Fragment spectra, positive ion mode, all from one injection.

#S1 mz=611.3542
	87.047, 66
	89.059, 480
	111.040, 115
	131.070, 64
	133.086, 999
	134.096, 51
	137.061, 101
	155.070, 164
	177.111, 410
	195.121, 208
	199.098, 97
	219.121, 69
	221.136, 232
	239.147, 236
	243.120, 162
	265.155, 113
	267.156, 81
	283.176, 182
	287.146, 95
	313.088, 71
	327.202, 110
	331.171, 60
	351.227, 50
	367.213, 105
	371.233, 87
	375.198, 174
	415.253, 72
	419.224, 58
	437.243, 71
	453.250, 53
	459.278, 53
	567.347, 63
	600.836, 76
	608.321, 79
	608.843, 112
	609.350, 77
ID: Small ions: 134.096 C9H12N+, 89.059 C4H9O2+. Possible markers: 89.059 (polyethylene glycol unit). tR 211 s.

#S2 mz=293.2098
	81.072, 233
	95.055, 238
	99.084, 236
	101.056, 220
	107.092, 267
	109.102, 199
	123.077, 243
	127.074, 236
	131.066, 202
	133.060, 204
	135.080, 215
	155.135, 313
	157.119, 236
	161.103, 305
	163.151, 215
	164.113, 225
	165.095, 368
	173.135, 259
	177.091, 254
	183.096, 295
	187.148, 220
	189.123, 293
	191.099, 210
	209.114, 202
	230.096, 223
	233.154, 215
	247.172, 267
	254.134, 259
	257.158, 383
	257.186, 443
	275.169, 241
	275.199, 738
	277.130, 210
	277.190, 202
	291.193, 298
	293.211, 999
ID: Tentative composition C18H29O3+. Much of the strong signal is not assigned to this ion. tR 277 s.

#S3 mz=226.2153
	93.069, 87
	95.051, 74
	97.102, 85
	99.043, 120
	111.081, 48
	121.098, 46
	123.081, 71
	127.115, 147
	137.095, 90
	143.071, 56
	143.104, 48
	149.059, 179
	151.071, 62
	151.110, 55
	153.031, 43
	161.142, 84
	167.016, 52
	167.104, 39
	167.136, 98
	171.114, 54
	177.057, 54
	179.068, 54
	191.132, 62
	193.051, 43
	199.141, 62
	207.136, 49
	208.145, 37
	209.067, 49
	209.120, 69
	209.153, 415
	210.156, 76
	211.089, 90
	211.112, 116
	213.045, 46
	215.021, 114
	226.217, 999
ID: Small ions: 111.081 C7H11O+. tR 284 s.

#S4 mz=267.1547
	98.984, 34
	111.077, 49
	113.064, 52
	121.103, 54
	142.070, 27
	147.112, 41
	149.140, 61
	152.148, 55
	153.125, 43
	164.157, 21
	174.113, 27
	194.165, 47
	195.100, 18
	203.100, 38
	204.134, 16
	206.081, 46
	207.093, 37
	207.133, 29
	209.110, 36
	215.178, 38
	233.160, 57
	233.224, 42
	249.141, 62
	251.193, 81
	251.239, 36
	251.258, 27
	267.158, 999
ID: Losses from the precursor: C2H4O2 to 207.133. Small ions: 149.140 C5H17N4O+, 147.112 C6H15N2O2+. tR 393 s.

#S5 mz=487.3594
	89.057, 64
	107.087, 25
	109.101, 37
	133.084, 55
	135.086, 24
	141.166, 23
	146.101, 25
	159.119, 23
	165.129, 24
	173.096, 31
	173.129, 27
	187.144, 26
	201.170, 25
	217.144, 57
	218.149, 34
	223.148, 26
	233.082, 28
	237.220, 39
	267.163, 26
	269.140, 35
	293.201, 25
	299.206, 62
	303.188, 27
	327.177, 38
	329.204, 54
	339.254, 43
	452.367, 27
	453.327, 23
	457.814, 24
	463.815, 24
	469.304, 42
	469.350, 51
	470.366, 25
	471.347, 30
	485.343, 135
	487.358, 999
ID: Tentative composition C25H52NaO7+. Another ion of the same compound would help confirm this. tR 404 s.

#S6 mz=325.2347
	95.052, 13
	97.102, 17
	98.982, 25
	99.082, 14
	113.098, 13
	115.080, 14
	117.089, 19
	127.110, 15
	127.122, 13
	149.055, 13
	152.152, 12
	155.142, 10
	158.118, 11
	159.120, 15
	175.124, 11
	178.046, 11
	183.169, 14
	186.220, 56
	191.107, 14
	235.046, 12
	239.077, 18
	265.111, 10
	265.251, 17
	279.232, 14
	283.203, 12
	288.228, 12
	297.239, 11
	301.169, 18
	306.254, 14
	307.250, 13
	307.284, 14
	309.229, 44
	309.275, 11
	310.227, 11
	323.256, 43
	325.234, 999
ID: The ion is C17H34NaO4+. Another ion of the same compound would help confirm this. tR 405 s.

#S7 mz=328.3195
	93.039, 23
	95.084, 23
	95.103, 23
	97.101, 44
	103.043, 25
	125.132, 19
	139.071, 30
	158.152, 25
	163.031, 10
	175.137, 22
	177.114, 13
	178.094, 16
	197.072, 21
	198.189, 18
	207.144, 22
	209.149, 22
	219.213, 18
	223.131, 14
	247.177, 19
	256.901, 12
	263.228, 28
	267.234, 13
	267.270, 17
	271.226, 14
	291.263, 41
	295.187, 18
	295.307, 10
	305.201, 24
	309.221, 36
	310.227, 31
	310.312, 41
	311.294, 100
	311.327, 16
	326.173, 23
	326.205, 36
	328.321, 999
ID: The ion is C20H42NO2+. tR 463 s.

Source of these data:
Organism listed for the study: Homo sapiens
Mass spectrometer: maXis
Preparation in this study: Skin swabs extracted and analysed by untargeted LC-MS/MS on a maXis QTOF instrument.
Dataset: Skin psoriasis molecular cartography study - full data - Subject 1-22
